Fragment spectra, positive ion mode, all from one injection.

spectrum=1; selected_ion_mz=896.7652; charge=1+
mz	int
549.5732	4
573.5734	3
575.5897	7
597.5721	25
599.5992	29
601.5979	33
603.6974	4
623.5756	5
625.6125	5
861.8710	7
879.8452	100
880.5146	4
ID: Ion formula probably C57H102NO6+. Some main peaks are unassigned, so the spectrum may be mixed. tR 4119 s.

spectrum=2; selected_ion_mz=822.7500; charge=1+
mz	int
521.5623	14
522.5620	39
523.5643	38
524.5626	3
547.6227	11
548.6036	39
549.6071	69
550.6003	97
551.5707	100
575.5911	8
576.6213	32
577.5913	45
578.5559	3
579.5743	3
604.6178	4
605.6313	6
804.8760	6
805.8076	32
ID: Ion formula probably C51H100NO6+. tR 4121 s.

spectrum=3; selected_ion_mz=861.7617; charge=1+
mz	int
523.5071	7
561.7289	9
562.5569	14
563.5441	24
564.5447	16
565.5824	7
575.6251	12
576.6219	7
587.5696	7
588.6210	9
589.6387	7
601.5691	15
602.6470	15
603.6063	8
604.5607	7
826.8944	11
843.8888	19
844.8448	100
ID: Composition C53H101N2O6+; not identified further. Another ion of the same compound would help confirm this. tR 4125 s.

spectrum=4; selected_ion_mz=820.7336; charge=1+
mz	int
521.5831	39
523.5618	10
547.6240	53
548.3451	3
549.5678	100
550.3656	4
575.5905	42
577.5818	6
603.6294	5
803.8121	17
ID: Composition C51H98NO6+; not identified further. A better scan would help confirm this. tR 4127 s.

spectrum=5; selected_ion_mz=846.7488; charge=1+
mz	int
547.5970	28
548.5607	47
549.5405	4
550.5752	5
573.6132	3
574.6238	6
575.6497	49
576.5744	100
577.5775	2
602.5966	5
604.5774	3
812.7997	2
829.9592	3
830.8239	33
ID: Composition C53H100NO6+; not identified further. A better scan would help confirm this. tR 4128 s.

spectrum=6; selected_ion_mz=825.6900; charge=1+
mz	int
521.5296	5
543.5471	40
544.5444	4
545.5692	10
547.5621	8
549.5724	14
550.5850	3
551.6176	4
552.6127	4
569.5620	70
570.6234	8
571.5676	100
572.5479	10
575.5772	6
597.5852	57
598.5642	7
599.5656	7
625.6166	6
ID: Composition C51H94NaO6+; not identified further. A better scan would help confirm this. tR 4128 s.

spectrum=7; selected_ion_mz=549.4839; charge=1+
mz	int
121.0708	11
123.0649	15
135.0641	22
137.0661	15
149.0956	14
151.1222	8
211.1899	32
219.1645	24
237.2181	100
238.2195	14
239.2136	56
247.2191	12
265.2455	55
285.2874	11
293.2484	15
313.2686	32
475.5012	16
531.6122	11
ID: Composition C35H65O4+; not identified further. A better scan would help confirm this. Some main peaks are unassigned, so the spectrum may be mixed. tR 4128 s.

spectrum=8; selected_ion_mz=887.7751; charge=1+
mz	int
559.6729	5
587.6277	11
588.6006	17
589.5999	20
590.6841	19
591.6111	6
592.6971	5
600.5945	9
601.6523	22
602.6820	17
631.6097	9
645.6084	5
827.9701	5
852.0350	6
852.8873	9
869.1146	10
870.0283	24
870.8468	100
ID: Ion formula probably C55H103N2O6+. Another ion of the same compound would help confirm this. tR 4129 s.

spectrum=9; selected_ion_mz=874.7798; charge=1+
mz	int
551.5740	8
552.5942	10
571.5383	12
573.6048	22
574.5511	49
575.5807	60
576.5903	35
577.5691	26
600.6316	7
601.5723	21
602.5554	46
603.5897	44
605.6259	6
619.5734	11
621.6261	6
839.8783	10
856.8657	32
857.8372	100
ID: Ion formula probably C55H104NO6+. tR 4131 s.

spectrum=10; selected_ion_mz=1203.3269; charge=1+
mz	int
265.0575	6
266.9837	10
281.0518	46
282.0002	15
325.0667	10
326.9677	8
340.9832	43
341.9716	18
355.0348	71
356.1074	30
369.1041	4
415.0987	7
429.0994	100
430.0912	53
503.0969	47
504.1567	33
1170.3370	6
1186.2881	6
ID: Reads as siloxane background ion. A better scan would help confirm this. Confidence 0.93. tR 4132 s.

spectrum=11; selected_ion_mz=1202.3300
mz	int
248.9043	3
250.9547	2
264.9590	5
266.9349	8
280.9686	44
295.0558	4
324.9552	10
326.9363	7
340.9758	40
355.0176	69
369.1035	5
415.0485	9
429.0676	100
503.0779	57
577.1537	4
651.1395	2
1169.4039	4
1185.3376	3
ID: Reads as siloxane background ion. A better scan would help confirm this. Confidence 0.93. tR 4132 s.

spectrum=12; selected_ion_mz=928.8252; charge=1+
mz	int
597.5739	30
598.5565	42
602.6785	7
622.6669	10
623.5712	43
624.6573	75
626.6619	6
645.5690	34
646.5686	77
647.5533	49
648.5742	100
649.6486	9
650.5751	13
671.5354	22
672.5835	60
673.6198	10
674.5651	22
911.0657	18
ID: Ion formula probably C59H110NO6+. A better scan would help confirm this. tR 4133 s.

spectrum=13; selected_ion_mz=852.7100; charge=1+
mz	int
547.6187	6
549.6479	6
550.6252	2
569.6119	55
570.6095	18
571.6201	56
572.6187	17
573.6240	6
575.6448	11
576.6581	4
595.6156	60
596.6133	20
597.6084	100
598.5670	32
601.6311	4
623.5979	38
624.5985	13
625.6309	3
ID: Ion formula probably C53H96NaO6+. The selected precursor is its M+1 isotope peak. tR 4135 s.

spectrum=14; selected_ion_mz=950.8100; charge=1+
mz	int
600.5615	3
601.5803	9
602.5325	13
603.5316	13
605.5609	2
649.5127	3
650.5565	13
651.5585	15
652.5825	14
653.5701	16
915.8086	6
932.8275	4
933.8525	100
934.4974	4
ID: Composition C61H108NO6+; not identified further. Some main peaks are unassigned, so the spectrum may be mixed. tR 4136 s.

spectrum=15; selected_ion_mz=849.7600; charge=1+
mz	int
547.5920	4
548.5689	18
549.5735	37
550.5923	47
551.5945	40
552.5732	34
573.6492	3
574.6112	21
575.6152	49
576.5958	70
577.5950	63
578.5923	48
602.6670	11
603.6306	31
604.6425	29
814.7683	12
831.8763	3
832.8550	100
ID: Ion formula probably C52H101N2O6+. Another ion of the same compound would help confirm this. tR 4138 s.

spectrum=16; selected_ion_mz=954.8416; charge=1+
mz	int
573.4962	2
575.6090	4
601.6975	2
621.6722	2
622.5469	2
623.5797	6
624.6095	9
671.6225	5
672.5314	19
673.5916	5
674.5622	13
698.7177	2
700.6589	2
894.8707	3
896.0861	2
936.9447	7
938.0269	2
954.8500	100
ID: Ion formula probably C61H112NO6+. tR 4142 s.

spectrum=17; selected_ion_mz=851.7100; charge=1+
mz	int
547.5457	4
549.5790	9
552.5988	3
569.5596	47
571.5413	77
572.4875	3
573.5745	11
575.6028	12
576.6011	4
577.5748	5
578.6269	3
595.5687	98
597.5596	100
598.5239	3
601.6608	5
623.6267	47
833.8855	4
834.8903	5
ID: Ion formula probably C53H96NaO6+. tR 4145 s.
Annotated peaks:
  547.5457: C37H71O2+
  569.5596: C38H74NaO+
  597.5596: C41H73O2+
  601.6608: C43H85+

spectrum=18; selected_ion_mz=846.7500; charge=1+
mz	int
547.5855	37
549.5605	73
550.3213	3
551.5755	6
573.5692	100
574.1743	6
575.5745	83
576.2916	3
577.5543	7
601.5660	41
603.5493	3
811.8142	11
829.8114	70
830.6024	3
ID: Ion formula probably C53H100NO6+. tR 4148 s.

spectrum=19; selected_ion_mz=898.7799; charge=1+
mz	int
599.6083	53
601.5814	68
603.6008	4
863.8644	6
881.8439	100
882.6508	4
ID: Ion formula probably C57H104NO6+. A better scan would help confirm this. tR 4148 s.

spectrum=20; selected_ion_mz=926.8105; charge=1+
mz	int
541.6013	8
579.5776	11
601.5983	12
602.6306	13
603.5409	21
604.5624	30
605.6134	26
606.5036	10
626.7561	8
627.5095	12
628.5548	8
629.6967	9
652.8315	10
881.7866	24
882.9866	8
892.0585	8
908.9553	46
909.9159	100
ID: Ion formula probably C59H108NO6+. tR 4149 s.

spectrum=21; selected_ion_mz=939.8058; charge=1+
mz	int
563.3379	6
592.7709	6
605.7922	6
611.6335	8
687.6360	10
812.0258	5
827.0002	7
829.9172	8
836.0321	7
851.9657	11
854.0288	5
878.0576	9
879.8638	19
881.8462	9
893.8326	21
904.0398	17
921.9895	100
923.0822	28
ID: Ion formula probably C59H107N2O6+. Another ion of the same compound would help confirm this. tR 4149 s.

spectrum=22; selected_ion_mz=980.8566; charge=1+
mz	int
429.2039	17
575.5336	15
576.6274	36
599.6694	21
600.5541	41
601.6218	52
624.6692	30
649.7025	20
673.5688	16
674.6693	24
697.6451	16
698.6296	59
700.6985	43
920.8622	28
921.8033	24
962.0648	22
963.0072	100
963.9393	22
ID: Ion formula probably C63H114NO6+. tR 4152 s.

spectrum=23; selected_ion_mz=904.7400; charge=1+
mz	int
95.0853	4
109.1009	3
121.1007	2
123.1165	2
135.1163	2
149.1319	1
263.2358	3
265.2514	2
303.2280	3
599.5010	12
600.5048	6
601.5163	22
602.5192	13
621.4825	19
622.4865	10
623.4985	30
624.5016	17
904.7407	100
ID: Fragments with one fitting formula: 135.1163 C10H15+, 123.1165 C9H15+, 121.1007 C9H13+, 109.1009 C8H13+, 95.0853 C7H11+. tR 4152 s.

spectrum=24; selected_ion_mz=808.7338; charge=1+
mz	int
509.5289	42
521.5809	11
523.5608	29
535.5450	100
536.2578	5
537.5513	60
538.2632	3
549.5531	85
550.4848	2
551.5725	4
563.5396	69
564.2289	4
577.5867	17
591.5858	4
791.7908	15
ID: Ion formula probably C50H98NO6+. Confidence 0.82. tR 4153 s.
Annotated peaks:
  509.5289: C34H69O2+
  535.5450: C36H71O2+
  551.5725: C37H75O2+
  563.5396: C37H71O3+
  577.5867: C39H77O2+

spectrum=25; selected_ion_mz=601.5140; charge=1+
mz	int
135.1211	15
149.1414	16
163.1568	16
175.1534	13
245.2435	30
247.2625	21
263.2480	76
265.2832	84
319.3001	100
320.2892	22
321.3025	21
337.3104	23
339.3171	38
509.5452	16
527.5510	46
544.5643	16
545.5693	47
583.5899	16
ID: Ion formula probably C39H69O4+. Some main peaks are unassigned, so the spectrum may be mixed. tR 4154 s.

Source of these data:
Organism: Mus musculus
Mass spectrometer: LTQ Orbitrap Velos
Material: lung
Method: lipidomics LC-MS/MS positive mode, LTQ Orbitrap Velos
Time: 1 days
Study: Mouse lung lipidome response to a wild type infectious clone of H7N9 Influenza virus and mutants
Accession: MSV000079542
